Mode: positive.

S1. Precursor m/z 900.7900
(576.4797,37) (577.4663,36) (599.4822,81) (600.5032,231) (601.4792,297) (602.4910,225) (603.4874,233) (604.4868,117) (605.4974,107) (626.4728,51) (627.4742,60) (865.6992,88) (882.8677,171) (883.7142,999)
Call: The ion is C57H104NO6+. What was isolated is the M+2 isotope of that ion. Retention 27.4 min.

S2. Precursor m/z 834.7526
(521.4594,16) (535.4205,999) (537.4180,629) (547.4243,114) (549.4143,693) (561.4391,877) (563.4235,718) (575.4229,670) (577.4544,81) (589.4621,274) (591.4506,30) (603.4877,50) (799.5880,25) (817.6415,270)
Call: The ion is C52H100NO6+. This scan alone may not settle the call. Much of the strong signal is not assigned to this ion. Retention 27.4 min.

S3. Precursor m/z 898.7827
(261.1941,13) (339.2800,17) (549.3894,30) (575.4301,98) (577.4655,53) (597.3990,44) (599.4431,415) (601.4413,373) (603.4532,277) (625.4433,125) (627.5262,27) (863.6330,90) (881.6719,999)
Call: Best ion formula, uncertain: C57H104NO6+. This scan alone may not settle the call. Much of the strong signal is not assigned to this ion. Retention 27.4 min.

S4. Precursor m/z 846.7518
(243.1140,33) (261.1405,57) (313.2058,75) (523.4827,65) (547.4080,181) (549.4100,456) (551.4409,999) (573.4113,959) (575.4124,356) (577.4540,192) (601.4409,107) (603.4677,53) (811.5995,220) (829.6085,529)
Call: The ion is C53H100NO6+. This scan alone may not settle the call. Much of the strong signal is not assigned to this ion. Retention 27.4 min.

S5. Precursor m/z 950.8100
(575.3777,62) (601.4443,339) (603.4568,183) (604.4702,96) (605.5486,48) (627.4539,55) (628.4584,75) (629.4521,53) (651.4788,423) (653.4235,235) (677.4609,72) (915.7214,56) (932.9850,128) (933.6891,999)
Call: Best ion formula, uncertain: C61H108NO6+. This scan alone may not settle the call. Much of the strong signal is not assigned to this ion. Retention 27.4 min.

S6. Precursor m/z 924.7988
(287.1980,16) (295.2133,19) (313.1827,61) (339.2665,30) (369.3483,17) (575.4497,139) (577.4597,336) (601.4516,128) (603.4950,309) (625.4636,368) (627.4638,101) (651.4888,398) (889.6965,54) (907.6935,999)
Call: The ion is C59H106NO6+. This scan alone may not settle the call. Much of the strong signal is not assigned to this ion. Retention 27.5 min.

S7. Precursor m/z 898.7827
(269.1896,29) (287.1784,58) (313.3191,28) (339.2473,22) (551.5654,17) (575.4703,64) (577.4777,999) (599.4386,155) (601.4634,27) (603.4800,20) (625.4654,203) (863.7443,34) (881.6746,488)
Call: Best ion formula, uncertain: C57H104NO6+. Retention 27.5 min.

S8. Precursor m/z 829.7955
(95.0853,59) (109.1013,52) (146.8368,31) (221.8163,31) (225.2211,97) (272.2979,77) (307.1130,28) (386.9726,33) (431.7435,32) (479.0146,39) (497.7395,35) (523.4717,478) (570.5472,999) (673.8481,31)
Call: By mass alone: 109.1013 C8H13+, 95.0853 C7H11+. No confident formula. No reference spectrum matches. Retention 27.5 min.

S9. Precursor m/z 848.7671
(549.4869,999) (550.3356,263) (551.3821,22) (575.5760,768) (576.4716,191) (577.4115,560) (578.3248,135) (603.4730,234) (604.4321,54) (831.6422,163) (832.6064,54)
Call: Assigned ions: 575.5760 C39H75O2+, 549.4869 C35H65O4+. Best ion formula, uncertain: C53H102NO6+. Retention 27.5 min.

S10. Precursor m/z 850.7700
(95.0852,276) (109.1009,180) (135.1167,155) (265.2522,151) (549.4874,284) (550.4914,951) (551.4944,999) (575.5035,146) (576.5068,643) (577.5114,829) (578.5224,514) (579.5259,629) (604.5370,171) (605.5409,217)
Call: By mass alone: 135.1167 C10H15+, 109.1009 C8H13+, 95.0852 C7H11+. No confident formula. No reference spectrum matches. Retention 27.6 min.

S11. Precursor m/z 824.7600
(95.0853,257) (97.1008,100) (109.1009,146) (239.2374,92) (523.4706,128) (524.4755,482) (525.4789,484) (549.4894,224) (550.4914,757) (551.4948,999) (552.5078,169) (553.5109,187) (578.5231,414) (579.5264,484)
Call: Best ion formula, uncertain: C51H100NO6+. What was isolated is the M+2 isotope of that ion. Retention 27.6 min.

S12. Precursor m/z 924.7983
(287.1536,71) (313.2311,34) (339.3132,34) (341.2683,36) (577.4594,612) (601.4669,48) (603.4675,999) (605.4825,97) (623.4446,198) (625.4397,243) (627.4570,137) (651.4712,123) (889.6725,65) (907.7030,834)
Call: The ion is C59H106NO6+. This scan alone may not settle the call. Much of the strong signal is not assigned to this ion. Retention 27.6 min.

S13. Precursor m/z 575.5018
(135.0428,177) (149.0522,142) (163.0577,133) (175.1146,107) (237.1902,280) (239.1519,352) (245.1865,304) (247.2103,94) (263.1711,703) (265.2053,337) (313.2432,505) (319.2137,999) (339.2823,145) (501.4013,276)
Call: The ion is C37H67O4+. This scan alone may not settle the call. Much of the strong signal is not assigned to this ion. Retention 27.6 min.

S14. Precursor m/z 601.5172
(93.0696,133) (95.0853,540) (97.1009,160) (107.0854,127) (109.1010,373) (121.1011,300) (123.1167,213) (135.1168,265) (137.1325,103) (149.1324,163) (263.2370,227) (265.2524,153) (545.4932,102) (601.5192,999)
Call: Best ion formula, uncertain: C39H69O4+. (p = 0.85). Retention 27.7 min.

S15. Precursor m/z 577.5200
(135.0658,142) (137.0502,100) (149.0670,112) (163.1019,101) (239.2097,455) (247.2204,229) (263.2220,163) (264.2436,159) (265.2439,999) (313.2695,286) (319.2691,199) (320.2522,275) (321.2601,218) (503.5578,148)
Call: The ion is C37H69O4+. This scan alone may not settle the call. Much of the strong signal is not assigned to this ion. Retention 27.7 min.

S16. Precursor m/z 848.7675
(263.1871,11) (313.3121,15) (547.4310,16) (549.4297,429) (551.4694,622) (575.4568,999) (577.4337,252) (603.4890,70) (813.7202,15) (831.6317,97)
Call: Best ion formula, uncertain: C53H102NO6+. Much of the strong signal is not assigned to this ion. Retention 27.7 min.

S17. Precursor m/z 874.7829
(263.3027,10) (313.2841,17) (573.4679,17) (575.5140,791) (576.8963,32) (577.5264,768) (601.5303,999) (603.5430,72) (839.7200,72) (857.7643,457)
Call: The ion is C55H104NO6+. Retention 27.7 min.

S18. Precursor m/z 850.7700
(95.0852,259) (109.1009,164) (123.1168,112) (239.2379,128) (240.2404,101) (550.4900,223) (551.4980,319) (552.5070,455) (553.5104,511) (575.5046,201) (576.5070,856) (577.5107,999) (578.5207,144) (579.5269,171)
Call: By mass alone: 123.1168 C9H15+, 109.1009 C8H13+, 95.0852 C7H11+. No confident formula. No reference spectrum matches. Retention 27.7 min.

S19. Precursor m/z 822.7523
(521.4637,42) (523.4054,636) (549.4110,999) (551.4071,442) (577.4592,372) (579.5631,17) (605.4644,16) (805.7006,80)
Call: The ion is C51H100NO6+. This scan alone may not settle the call. Much of the strong signal is not assigned to this ion. Retention 27.7 min.

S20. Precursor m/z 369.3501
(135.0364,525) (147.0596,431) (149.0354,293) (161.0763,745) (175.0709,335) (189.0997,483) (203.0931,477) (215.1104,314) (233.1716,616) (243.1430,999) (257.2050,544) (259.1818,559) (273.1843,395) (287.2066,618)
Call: The ion is C27H45+. This scan alone may not settle the call. Much of the strong signal is not assigned to this ion. Retention 27.8 min.

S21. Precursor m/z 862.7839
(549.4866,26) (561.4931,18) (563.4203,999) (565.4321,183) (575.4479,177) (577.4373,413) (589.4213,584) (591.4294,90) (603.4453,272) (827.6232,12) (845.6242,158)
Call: Best ion formula, uncertain: C54H104NO6+. This scan alone may not settle the call. Much of the strong signal is not assigned to this ion. Retention 27.8 min.

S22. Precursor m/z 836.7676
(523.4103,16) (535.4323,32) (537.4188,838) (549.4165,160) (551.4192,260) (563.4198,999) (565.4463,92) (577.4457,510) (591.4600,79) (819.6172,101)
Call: The ion is C52H102NO6+. This scan alone may not settle the call. Much of the strong signal is not assigned to this ion. Retention 27.8 min.

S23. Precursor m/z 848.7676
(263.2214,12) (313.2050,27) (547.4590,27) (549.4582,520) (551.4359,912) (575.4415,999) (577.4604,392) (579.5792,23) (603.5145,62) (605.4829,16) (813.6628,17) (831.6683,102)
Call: Best ion formula, uncertain: C53H102NO6+. This scan alone may not settle the call. Much of the strong signal is not assigned to this ion. Retention 27.9 min.

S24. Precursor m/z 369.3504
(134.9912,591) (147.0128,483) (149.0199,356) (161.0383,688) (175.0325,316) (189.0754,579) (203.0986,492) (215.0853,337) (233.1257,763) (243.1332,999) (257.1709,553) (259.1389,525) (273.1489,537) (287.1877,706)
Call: The ion is C27H45+. This scan alone may not settle the call. Much of the strong signal is not assigned to this ion. Retention 27.9 min.

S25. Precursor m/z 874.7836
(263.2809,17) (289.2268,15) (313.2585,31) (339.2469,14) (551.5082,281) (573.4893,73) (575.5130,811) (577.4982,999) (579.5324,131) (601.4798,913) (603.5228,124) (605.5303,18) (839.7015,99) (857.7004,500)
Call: Fragment formulas: 579.5324 C37H71O4+, 573.4893 C37H65O4+. Best ion formula, uncertain: C55H104NO6+. Much of the strong signal is not assigned to this ion. Retention 27.9 min.

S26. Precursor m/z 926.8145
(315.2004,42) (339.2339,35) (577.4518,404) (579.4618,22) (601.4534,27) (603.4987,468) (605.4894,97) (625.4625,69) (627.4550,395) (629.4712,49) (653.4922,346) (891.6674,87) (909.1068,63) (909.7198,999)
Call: Best ion formula, uncertain: C59H108NO6+. Much of the strong signal is not assigned to this ion. Retention 27.9 min.

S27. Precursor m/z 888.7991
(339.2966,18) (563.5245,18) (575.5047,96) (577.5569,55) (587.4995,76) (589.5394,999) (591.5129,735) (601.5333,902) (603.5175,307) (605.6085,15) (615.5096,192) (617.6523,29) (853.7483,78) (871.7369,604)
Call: Fragments: 589.5394 C35H73O6+, 577.5569 C38H73O3+, 575.5047 C37H67O4+. Best ion formula, uncertain: C56H106NO6+. Retention 27.9 min.

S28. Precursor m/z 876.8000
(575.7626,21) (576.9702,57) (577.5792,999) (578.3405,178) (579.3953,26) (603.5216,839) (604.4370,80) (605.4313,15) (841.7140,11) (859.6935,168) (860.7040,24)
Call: Best ion formula, uncertain: C55H106NO6+. (p = 0.85). Retention 28.0 min.

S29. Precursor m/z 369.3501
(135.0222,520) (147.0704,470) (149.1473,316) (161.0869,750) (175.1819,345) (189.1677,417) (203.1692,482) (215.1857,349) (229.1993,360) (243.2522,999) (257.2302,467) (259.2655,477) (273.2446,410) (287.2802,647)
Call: Best ion formula, uncertain: C27H45+. This scan alone may not settle the call. Much of the strong signal is not assigned to this ion. Retention 28.0 min.

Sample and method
Mass spectrometer: LTQ Velos ETD
Study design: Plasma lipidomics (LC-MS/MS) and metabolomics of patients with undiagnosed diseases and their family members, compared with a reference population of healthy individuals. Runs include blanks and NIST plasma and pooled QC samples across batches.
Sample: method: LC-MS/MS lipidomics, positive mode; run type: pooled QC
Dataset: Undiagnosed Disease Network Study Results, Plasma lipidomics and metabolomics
